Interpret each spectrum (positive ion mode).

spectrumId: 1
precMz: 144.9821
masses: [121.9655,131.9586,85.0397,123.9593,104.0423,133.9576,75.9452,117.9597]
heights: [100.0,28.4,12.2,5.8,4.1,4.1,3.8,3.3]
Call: Reads as inorganic or metal-containing ion. It comes off at 8.4 min.

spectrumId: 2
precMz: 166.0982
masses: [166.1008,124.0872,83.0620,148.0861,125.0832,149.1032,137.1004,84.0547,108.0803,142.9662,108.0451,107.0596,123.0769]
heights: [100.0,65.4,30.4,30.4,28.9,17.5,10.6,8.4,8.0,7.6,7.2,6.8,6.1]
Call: Losses from the precursor: C2H2O to 124.0872. Low-mass fragments fit 108.0803 C7H10N+, 108.0451 C6H6NO+, 107.0596 C6H7N2+, 84.0547 C3H6N3+. It comes off at 9.0 min.

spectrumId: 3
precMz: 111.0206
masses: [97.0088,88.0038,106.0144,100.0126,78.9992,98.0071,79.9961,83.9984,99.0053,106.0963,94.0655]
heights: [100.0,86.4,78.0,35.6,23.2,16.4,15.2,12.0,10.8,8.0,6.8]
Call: Unassigned. It comes off at 8.5 min.

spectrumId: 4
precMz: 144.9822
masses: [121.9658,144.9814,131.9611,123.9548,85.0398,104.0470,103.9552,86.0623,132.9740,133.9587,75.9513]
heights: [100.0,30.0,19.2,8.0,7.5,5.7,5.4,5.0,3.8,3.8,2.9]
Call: Reads as inorganic or metal-containing ion. It comes off at 9.0 min.

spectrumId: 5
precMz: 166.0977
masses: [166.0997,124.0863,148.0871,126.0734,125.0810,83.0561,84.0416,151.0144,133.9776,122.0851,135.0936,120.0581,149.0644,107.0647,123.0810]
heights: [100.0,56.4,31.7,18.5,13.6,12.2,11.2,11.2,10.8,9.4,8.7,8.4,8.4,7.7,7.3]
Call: Losses from the precursor: H2O to 148.0871, C2H2O to 124.0863. Low-mass fragments fit 123.0810 C8H11O+. It comes off at 9.1 min.

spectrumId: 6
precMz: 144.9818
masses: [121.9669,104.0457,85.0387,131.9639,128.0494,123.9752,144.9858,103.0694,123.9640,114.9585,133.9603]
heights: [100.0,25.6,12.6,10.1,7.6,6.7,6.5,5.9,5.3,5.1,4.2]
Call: Reads as inorganic or metal-containing ion. It comes off at 8.7 min.

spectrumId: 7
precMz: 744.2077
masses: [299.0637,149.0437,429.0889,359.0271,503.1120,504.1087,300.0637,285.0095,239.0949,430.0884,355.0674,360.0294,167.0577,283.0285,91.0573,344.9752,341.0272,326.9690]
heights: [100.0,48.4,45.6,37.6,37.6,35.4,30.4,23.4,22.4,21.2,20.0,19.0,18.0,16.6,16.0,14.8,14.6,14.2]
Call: Ranked ion formulas (unconfirmed): C30H38N3O19+ (96% of fragment height). It comes off at 8.8 min.

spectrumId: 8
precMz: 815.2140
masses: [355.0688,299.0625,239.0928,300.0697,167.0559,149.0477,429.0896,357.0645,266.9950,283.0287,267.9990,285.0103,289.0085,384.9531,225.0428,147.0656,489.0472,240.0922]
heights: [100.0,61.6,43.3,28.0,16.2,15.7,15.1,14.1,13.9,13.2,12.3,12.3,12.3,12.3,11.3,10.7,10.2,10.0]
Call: Reads as siloxane background ion. A better scan would help confirm this. It comes off at 8.7 min.

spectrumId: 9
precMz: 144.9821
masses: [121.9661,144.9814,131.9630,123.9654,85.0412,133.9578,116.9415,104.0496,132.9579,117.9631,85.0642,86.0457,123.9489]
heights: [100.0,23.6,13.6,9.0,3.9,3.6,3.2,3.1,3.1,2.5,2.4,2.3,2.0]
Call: Reads as inorganic or metal-containing ion. It comes off at 9.0 min.

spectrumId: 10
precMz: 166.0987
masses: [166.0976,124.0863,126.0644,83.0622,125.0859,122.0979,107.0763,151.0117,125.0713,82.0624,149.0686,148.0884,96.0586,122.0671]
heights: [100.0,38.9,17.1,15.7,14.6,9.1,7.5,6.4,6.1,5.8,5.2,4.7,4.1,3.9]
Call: Tentative composition C8H12N3O+. A better scan would help confirm this. It comes off at 9.1 min.

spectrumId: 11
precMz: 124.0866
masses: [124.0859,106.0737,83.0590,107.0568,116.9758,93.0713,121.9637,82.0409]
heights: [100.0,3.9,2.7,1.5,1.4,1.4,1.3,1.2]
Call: The ion is C6H10N3+. A better scan would help confirm this. It comes off at 8.4 min.

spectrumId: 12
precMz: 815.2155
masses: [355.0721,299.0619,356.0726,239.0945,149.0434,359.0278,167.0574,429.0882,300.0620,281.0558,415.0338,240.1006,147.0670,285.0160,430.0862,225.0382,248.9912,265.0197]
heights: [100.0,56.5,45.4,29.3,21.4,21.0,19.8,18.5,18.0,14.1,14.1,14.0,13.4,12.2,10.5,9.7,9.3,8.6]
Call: Reads as siloxane background ion. It comes off at 8.7 min.

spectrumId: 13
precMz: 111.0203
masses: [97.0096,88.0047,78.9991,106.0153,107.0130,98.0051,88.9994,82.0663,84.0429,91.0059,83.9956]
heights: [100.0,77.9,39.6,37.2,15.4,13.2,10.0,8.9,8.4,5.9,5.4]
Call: Tentative composition C2H8O3P+. A better scan would help confirm this. Much of the strong signal is not assigned to this ion. It comes off at 8.8 min.

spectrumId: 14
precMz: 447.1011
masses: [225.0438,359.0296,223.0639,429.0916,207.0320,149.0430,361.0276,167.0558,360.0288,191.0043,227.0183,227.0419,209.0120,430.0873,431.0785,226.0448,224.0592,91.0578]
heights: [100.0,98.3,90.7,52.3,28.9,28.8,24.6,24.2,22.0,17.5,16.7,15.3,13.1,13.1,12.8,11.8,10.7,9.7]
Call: Reads as siloxane background ion. It comes off at 8.8 min.

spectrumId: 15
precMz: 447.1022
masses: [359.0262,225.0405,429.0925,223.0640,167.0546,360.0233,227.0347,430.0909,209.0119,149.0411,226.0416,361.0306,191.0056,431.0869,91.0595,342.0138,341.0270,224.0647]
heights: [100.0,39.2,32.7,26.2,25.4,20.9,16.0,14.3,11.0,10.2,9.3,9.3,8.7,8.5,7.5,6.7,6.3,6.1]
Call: Reads as siloxane background ion. It comes off at 8.4 min.

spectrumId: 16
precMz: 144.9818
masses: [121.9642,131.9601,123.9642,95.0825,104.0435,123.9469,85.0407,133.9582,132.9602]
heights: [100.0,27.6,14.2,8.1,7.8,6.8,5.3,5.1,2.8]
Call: Reads as inorganic or metal-containing ion. It comes off at 8.5 min.

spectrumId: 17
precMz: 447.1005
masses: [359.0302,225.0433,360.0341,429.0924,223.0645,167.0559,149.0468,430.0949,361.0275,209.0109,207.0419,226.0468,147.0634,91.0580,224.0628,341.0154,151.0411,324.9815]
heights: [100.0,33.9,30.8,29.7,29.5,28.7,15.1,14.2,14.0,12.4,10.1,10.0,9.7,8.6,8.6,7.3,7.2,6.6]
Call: Reads as siloxane background ion. It comes off at 8.4 min.

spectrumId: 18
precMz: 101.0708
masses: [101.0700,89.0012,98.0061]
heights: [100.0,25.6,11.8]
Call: Tentative composition C4H9N2O+. A better scan would help confirm this. It comes off at 8.8 min.

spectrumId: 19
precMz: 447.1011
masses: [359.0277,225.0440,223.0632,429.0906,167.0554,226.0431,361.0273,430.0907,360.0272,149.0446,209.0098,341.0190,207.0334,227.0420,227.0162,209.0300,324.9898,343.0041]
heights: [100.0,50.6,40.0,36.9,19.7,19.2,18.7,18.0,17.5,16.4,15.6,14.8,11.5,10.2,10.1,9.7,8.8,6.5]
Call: Reads as siloxane background ion. It comes off at 8.4 min.

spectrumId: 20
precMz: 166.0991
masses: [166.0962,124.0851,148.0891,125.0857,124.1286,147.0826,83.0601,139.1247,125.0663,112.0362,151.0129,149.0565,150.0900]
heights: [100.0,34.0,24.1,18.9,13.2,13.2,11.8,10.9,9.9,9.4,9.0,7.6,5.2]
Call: Losses from the precursor: H2O to 148.0891. Low-mass fragments fit 83.0601 C4H7N2+. It comes off at 8.9 min.

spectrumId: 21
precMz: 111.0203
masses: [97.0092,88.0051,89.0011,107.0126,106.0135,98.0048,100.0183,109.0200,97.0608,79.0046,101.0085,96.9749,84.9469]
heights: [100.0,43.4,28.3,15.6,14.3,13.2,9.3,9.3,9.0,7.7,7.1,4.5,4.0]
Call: Tentative composition C2H8O3P+. A better scan would help confirm this. Much of the strong signal is not assigned to this ion. It comes off at 8.7 min.

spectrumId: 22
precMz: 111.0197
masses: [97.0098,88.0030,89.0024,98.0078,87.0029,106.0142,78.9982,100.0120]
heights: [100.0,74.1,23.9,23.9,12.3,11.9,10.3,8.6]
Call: Tentative composition C2H8O3P+. A better scan would help confirm this. Much of the strong signal is not assigned to this ion. It comes off at 8.7 min.

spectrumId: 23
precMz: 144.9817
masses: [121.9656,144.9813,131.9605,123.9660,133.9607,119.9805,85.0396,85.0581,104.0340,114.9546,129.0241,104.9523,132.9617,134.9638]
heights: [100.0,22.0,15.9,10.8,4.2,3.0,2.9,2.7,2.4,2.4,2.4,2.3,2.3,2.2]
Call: Reads as inorganic or metal-containing ion. It comes off at 9.0 min.

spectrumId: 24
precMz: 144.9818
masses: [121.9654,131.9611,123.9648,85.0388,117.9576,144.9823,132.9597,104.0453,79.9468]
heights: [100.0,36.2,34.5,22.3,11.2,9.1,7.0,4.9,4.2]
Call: Tentative composition C2H7ClO3P+. A better scan would help confirm this. Much of the strong signal is not assigned to this ion. It comes off at 8.5 min.

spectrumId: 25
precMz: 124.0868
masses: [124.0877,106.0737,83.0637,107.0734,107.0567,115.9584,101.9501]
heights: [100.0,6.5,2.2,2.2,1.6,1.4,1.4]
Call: The ion is C6H10N3+. A better scan would help confirm this. It comes off at 8.3 min.

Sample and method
Species named by the depositors: Homo sapiens
Acquired on: maXis
Medium: tryptic soy broth
Strain: Enterococcus faecium ERV165
Material: culture supernatant
Setting: anaerobic
Method: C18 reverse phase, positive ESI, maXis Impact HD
Extract: SPE, 100% methanol elution
Project: HMP cultures full set
Accession: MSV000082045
